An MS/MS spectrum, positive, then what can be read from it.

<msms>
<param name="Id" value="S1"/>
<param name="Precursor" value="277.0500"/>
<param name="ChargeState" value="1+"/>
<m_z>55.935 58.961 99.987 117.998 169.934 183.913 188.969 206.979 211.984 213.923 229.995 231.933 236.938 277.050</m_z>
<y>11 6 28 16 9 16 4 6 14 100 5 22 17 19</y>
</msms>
Reads as inorganic or metal-containing ion. Retention 10.1 min.

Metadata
Acquired on: Q-Exactive plus
Method: MS1 resolution 35K, TOP4
Material: NIH standard mixture
Run type: standard
Dose: concentration level 2
Study: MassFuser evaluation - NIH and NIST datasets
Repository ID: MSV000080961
